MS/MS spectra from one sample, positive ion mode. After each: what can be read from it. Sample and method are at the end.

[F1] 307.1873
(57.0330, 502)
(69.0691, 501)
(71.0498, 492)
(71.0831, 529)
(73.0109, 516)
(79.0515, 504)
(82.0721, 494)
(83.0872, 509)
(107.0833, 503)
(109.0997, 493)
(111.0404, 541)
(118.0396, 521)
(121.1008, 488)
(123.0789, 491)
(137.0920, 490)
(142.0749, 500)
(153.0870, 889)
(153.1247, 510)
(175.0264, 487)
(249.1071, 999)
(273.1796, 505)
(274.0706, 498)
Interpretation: Ion formula probably C18H27O4+. A better scan would help confirm this. Much of the strong signal is not assigned to this ion. Eluted at 25.1 min.

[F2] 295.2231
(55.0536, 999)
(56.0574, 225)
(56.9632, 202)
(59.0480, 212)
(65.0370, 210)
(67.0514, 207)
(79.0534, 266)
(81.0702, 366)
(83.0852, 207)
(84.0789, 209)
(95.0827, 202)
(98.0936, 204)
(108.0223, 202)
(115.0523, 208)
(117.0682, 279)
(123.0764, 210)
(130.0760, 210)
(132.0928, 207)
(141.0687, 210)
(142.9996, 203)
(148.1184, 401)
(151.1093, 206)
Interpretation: Fragments with one fitting formula: 83.0852 C6H11+, 81.0702 C6H9+, 79.0534 C6H7+, 59.0480 C3H7O+, 55.0536 C4H7+. Eluted at 25.2 min.

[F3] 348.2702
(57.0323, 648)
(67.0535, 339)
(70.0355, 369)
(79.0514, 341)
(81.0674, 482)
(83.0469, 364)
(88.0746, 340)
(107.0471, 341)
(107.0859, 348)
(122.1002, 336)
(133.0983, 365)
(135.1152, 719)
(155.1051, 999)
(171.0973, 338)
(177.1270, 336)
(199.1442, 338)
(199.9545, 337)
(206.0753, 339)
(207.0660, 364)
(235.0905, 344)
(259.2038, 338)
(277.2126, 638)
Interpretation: Fragments with one fitting formula: 135.1152 C10H15+, 88.0746 C4H10NO+, 67.0535 C5H7+, 57.0323 C3H5O+. Ranked ion formulas (unconfirmed): C18H38NO5+ (score 0.10, explains 40%). Eluted at 25.2 min.

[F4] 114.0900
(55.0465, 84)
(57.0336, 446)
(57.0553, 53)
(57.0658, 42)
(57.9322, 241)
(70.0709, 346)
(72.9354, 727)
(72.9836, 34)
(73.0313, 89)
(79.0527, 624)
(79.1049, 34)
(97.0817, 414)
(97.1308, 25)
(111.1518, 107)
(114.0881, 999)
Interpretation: Mass differences fit H2O + NH3 to 79.0527. Fragments with one fitting formula: 57.0336 C3H5O+. Eluted at 25.3 min.

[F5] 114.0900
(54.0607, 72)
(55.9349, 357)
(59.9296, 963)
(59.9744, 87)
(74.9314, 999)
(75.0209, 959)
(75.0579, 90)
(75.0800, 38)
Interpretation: Ion formula probably C6H12NO+. A better scan would help confirm this. Much of the strong signal is not assigned to this ion. Eluted at 25.3 min.

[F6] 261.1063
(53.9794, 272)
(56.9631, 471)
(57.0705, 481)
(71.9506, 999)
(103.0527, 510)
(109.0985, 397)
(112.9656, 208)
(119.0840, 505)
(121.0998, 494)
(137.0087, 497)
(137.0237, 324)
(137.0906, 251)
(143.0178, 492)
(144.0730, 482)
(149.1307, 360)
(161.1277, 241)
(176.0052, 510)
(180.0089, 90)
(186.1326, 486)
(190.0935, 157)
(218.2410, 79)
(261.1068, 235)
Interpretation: Fragments with one fitting formula: 149.1307 C11H17+, 119.0840 C9H11+, 103.0527 C8H7+. Eluted at 25.3 min.

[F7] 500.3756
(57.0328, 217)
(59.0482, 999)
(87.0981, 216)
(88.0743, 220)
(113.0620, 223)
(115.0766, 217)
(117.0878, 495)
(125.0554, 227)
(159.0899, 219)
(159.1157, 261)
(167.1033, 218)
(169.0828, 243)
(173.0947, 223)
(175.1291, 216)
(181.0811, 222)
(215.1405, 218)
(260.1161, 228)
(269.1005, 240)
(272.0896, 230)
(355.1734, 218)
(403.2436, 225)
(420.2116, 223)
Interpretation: Ion formula probably C24H54NO9+. Much of the strong signal is not assigned to this ion. Eluted at 25.4 min.

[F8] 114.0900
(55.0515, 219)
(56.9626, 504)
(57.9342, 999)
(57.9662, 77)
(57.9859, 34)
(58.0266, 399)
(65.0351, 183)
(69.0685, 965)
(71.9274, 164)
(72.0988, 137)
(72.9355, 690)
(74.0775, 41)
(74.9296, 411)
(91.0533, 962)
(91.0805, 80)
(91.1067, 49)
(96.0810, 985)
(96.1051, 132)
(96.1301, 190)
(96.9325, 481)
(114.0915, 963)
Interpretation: Likely formula C6H11NO ([M+H]+, ion C6H12NO+). Much of the strong signal is not assigned to this ion. Eluted at 25.4 min.

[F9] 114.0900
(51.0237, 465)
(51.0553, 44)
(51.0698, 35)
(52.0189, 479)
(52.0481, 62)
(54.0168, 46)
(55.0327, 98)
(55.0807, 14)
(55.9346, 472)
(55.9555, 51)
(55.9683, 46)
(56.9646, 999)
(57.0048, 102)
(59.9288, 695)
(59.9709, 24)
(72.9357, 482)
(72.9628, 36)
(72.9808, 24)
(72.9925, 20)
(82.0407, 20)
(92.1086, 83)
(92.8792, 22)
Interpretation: Ion formula probably C6H12NO+. A better scan would help confirm this. Much of the strong signal is not assigned to this ion. Eluted at 25.4 min.

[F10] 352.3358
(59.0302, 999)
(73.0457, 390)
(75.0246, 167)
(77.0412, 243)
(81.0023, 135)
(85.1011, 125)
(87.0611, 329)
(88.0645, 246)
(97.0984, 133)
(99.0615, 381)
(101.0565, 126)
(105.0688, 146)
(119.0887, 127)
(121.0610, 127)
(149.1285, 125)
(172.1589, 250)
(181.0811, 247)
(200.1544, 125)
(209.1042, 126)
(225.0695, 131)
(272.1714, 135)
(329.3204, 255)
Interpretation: Fragments with one fitting formula: 105.0688 C8H9+, 85.1011 C6H13+. Eluted at 25.4 min.

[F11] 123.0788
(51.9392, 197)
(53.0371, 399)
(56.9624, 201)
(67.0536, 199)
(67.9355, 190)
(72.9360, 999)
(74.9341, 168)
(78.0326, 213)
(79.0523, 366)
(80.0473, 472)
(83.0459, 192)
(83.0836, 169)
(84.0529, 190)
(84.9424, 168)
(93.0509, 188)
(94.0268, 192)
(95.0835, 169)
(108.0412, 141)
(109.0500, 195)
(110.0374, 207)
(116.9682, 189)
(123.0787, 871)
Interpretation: Ion formula probably C8H11O+. A better scan would help confirm this. Much of the strong signal is not assigned to this ion. Eluted at 25.5 min.

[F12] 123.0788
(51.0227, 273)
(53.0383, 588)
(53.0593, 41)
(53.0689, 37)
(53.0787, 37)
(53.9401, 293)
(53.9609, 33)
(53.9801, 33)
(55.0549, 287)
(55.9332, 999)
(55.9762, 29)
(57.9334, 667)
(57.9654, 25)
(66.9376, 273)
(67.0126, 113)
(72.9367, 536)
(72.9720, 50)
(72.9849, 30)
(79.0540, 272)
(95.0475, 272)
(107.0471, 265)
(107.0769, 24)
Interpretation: Ion formula probably C8H11O+. A better scan would help confirm this. Much of the strong signal is not assigned to this ion. Eluted at 25.5 min.

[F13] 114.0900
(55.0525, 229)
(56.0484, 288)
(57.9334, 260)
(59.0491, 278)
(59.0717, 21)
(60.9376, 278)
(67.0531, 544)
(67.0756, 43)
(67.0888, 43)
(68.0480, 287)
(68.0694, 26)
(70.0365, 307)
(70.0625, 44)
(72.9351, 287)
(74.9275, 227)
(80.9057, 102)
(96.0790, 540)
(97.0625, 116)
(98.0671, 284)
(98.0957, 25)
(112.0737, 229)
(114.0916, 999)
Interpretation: Ion formula probably C6H12NO+. Eluted at 25.5 min.

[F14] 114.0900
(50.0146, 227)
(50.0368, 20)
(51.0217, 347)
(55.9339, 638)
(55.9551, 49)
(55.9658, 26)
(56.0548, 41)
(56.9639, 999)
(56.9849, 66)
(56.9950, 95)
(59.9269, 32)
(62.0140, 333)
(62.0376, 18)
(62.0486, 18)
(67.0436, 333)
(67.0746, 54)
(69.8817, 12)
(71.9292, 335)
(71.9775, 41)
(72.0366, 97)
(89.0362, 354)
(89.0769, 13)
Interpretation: Composition C6H12NO+; not identified further. A better scan would help confirm this. Much of the strong signal is not assigned to this ion. Eluted at 25.5 min.

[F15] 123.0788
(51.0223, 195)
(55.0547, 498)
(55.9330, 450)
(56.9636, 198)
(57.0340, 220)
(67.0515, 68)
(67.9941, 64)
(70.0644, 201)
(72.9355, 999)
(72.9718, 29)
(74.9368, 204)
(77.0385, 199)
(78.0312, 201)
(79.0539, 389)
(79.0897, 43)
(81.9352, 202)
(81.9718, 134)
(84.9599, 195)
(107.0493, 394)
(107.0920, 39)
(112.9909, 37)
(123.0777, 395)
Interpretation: Fragments with one fitting formula: 107.0493 C7H7O+, 79.0539 C6H7+, 77.0385 C6H5+, 57.0340 C3H5O+, 55.0547 C4H7+, 51.0223 C4H3+. Eluted at 25.5 min.

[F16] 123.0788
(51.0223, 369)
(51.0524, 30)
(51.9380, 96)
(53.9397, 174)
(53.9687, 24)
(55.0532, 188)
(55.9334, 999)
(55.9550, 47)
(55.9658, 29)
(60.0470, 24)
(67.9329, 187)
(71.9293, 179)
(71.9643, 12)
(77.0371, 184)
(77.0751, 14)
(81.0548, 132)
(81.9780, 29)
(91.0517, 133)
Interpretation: Ion formula probably C8H11O+. A better scan would help confirm this. Much of the strong signal is not assigned to this ion. Eluted at 25.5 min.

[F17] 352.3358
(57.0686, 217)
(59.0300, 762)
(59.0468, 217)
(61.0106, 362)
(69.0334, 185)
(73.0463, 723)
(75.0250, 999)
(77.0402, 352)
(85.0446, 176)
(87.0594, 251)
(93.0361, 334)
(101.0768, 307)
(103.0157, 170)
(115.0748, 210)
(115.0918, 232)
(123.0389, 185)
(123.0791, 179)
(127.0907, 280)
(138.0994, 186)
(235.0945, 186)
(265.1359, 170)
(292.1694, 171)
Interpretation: Fragments with one fitting formula: 115.0748 C6H11O2+, 69.0334 C4H5O+, 57.0686 C4H9+. Eluted at 25.6 min.

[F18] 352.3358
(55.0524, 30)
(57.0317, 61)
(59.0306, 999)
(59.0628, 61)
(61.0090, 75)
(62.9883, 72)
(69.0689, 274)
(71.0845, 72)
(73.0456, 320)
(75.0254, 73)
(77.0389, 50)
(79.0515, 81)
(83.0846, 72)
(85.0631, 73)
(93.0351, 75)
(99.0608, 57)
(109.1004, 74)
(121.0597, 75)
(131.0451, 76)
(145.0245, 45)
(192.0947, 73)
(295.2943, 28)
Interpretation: Fragments with one fitting formula: 109.1004 C8H13+, 83.0846 C6H11+, 71.0845 C5H11+, 69.0689 C5H9+. Eluted at 25.6 min.

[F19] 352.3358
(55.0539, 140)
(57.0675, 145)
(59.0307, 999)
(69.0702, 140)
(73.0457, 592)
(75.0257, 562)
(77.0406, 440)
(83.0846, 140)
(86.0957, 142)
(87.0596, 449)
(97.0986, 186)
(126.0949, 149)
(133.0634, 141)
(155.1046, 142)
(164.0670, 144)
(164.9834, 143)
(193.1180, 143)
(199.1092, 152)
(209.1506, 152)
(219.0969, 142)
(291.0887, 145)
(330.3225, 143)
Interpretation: Fragments with one fitting formula: 86.0957 C5H12N+, 83.0846 C6H11+, 69.0702 C5H9+, 55.0539 C4H7+. Eluted at 25.6 min.

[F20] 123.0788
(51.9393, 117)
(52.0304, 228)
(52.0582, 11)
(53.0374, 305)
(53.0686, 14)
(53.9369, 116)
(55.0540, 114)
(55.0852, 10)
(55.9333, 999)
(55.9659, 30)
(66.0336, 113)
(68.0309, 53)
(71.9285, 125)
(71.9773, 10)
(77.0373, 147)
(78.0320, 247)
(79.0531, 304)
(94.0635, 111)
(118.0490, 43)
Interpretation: Ion formula probably C8H11O+. A better scan would help confirm this. Much of the strong signal is not assigned to this ion. Eluted at 25.7 min.

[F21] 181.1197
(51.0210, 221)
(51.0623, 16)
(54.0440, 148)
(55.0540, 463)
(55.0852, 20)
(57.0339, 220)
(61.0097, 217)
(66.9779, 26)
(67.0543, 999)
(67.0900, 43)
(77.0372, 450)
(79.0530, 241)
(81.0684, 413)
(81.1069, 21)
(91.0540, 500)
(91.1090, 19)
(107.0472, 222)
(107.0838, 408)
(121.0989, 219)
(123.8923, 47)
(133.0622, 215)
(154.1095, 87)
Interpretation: Likely formula C11H16O2 ([M+H]+, ion C11H17O2+). A better scan would help confirm this. (p = 0.82). Eluted at 25.7 min.
Peak assignments: 107.0838 C8H11+ (loss of C3H6O2) | 107.0472 C7H7O+ (loss of C4H10O) | 91.0540 C7H7+ (loss of C4H10O2) | 81.0684 C6H9+ (loss of C5H8O2) | 79.0530 C6H7+ (loss of C5H10O2) | 77.0372 C6H5+ (loss of C5H12O2) | 67.0543 C5H7+ (loss of C6H10O2) | 57.0339 C3H5O+ (loss of C8H12O) | 55.0540 C4H7+ (loss of C7H10O2)
Chance of each structure for C11H16O2 [M+H]+: 0.13 Dihydroactinidiolide, CC1(C)CCCC2(C)OC(=O)C=C12 | 0.05 4-(4-methylpent-3-enyl)-2,3-dihydropyran-6-one, CC(C)=CCCC1=CC(=O)OCC1 | 0.82 not listed

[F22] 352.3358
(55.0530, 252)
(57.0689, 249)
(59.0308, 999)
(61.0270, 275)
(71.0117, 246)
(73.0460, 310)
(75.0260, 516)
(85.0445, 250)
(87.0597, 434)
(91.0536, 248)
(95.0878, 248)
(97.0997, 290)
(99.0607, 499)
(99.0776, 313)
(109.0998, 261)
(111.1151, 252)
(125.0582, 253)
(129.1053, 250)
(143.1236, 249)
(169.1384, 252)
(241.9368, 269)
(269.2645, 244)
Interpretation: Fragments with one fitting formula: 111.1151 C8H15+, 109.0998 C8H13+, 97.0997 C7H13+, 91.0536 C7H7+, 71.0117 C3H3O2+, 61.0270 C2H5O2+, 57.0689 C4H9+, 55.0530 C4H7+. Eluted at 25.7 min.

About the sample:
Species: Brachypodium distachyon
Mass spectrometer: 6520 Quadrupole Time-of-Flight LC/MS
Sample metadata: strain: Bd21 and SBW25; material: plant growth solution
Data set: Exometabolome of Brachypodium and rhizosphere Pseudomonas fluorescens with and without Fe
